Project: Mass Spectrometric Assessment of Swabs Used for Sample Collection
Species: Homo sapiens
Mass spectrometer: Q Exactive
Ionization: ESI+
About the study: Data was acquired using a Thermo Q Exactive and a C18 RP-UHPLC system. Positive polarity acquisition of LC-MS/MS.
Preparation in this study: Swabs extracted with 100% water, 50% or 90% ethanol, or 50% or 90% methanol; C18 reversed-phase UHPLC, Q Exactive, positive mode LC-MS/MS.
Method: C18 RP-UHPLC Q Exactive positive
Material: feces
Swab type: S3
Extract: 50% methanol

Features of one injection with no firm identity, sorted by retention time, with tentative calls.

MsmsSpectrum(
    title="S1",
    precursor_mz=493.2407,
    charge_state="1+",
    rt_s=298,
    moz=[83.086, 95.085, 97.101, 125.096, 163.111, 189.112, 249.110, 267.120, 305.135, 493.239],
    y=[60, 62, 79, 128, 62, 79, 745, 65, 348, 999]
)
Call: Likely formula C24H38O9 ([M+Na]+, ion C24H38NaO9+).
Assigned peaks: 493.239: C24H38NaO9+ (precursor); 305.135: C15H22NaO5+ (C9H16O4 lost); 267.120: C12H20NaO5+; 249.110: C12H18NaO4+; 189.112: C9H17O4+; 163.111: C11H15O+; 125.096: C8H13O+; 97.101: C7H13+; 95.085: C7H11+; 83.086: C6H11+

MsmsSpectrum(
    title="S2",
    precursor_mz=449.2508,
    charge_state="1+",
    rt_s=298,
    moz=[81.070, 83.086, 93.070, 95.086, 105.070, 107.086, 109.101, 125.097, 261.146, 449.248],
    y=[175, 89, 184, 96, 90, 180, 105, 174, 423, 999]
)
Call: By mass alone: 125.097 C8H13O+, 109.101 C8H13+, 107.086 C8H11+, 105.070 C8H9+, 95.086 C7H11+, 93.070 C7H9+, 83.086 C6H11+, 81.070 C6H9+. Ranked ion formulas (unconfirmed): C23H38NaO7+ (91% of fragment height). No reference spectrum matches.

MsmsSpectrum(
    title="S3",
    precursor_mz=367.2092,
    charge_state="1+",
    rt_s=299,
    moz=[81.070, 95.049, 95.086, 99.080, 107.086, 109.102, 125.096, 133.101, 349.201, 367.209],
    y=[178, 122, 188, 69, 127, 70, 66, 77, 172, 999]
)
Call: Best ion formula, uncertain: C18H32NaO6+.
Assigned peaks: 367.209: C18H32NaO6+ (precursor); 133.101: C10H13+; 125.096: C8H13O+; 109.102: C8H13+; 107.086: C8H11+; 99.080: C6H11O+; 95.086: C7H11+; 95.049: C6H7O+; 81.070: C6H9+

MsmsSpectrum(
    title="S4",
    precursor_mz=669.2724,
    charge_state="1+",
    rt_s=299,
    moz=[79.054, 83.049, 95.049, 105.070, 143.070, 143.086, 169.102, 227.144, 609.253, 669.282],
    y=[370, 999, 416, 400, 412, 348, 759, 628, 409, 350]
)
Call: Best ion formula, uncertain: C30H46NaO15+. This ion alone may not settle the call.
Assigned peaks: 669.282: C30H46NaO15+ (precursor); 609.253: C28H42NaO13+ (C2H4O2 lost); 227.144: C16H19O+; 169.102: C13H13+; 143.086: C11H11+; 143.070: C7H11O3+; 105.070: C8H9+; 95.049: C6H7O+; 83.049: C5H7O+; 79.054: C6H7+

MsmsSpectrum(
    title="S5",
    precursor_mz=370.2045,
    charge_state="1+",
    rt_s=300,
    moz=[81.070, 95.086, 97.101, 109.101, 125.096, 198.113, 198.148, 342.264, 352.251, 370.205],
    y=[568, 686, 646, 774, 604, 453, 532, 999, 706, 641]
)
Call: Likely formula C19H31NO4S ([M+H]+, ion C19H32NO4S+). A better scan would help confirm this.
Assigned peaks: 370.205: C19H32NO4S+ (precursor); 198.148: C11H20NO2+ (C8H12O2S lost); 198.113: C10H16NO3+ (C9H16OS lost); 125.096: C8H13O+; 109.101: C8H13+; 97.101: C7H13+; 95.086: C7H11+; 81.070: C6H9+

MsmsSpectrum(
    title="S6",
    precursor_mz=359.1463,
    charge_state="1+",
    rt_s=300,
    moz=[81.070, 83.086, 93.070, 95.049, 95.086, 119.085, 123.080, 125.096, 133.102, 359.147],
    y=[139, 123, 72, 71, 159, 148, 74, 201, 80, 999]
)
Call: By mass alone: 133.102 C10H13+, 125.096 C8H13O+, 123.080 C8H11O+, 119.085 C9H11+, 95.086 C7H11+, 95.049 C6H7O+, 93.070 C7H9+, 83.086 C6H11+, 81.070 C6H9+. No confident formula. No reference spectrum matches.

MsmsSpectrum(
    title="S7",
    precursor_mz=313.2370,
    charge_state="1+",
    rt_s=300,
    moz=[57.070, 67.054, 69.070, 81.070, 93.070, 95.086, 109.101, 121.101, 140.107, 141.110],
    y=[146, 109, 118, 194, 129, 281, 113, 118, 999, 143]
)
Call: Best ion formula, uncertain: C18H33O4+.
Assigned peaks: 121.101: C9H13+ (C9H20O4 lost); 109.101: C8H13+; 95.086: C7H11+; 93.070: C7H9+; 81.070: C6H9+; 69.070: C5H9+; 67.054: C5H7+; 57.070: C4H9+

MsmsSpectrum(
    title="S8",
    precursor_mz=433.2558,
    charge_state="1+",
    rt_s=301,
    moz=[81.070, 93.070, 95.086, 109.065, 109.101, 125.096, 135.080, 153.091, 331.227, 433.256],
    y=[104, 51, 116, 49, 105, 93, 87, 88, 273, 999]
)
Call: By mass alone: 135.080 C9H11O+, 125.096 C8H13O+, 109.101 C8H13+, 109.065 C7H9O+, 95.086 C7H11+, 93.070 C7H9+, 81.070 C6H9+. Ranked ion formulas (unconfirmed): C23H38NaO6+ (100% of fragment height). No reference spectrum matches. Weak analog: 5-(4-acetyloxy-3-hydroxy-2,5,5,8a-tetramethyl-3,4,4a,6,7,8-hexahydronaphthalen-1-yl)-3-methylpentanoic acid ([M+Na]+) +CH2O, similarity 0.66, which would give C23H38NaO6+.

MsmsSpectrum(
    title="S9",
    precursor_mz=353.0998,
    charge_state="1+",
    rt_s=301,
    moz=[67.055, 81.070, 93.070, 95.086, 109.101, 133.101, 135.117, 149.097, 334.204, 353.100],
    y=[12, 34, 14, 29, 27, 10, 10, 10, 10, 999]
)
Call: Best ion formula, uncertain: C18H18NaO6+.
Assigned peaks: 353.100: C18H18NaO6+ (precursor); 149.097: C10H13O+; 135.117: C10H15+; 133.101: C10H13+; 109.101: C8H13+; 95.086: C7H11+; 93.070: C7H9+; 81.070: C6H9+; 67.055: C5H7+

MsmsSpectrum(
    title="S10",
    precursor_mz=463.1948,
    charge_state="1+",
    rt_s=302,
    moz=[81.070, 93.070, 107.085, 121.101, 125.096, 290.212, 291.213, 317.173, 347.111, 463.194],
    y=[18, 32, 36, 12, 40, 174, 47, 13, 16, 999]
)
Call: By mass alone: 125.096 C8H13O+, 121.101 C9H13+, 107.085 C8H11+, 93.070 C7H9+, 81.070 C6H9+. Ranked ion formulas (unconfirmed): C18H32N4O8P+ (92% of fragment height). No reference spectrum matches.

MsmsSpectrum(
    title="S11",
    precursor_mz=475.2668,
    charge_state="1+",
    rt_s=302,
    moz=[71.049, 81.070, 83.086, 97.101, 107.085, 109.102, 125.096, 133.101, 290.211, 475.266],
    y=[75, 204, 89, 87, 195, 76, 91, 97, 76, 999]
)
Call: By mass alone: 133.101 C10H13+, 125.096 C8H13O+, 109.102 C8H13+, 107.085 C8H11+, 97.101 C7H13+, 83.086 C6H11+, 81.070 C6H9+, 71.049 C4H7O+. No confident formula. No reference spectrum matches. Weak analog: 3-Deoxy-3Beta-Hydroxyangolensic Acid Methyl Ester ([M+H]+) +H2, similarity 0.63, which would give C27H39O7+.

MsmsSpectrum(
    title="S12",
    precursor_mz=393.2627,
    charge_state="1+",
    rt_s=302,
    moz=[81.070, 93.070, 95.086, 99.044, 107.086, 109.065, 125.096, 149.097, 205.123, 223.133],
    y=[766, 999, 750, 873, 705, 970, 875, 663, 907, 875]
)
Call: Ranked ion formulas (unconfirmed): C23H37O5+ (100% of fragment height). If C23H37O5+: assigned ions: 223.133 C13H19O3+, 205.123 C13H17O2+, 149.097 C10H13O+, 125.096 C8H13O+, 109.065 C7H9O+, 107.086 C8H11+, 99.044 C5H7O2+, 95.086 C7H11+, 93.070 C7H9+, 81.070 C6H9+. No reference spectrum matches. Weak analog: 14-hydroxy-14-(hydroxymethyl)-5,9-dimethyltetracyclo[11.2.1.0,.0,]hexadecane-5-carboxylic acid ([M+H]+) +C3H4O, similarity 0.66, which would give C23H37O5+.

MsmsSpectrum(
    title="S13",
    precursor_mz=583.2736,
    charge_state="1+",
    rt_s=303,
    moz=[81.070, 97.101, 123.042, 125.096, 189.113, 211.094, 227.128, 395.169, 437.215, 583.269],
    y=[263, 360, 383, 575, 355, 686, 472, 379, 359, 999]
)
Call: Precursor loses C6H10O4 to 437.215. By mass alone: 125.096 C8H13O+, 97.101 C7H13+, 81.070 C6H9+. Ranked ion formulas (unconfirmed): C27H44NaO12+ (100% of fragment height). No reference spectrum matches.

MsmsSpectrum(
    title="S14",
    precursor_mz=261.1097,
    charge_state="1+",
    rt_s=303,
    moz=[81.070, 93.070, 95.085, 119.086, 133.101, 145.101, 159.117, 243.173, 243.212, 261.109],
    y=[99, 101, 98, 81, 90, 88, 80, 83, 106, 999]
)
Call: Likely formula C13H18O4 ([M+Na]+, ion C13H18NaO4+).
Assigned peaks: 261.109: C13H18NaO4+ (precursor); 159.117: C12H15+ (CH3NaO4 lost); 145.101: C11H13+ (C2H5NaO4 lost); 133.101: C10H13+ (C3H5NaO4 lost); 119.086: C9H11+ (C4H7NaO4 lost); 95.085: C7H11+ (C6H7NaO4 lost); 93.070: C7H9+ (C6H9NaO4 lost); 81.070: C6H9+ (C7H9NaO4 lost)

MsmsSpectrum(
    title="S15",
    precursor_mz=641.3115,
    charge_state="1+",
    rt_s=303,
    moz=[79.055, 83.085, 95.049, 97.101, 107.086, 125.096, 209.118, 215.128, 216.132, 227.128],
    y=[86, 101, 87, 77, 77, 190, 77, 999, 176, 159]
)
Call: By mass alone: 125.096 C8H13O+, 107.086 C8H11+, 97.101 C7H13+, 95.049 C6H7O+, 83.085 C6H11+, 79.055 C6H7+. No confident formula. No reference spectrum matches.
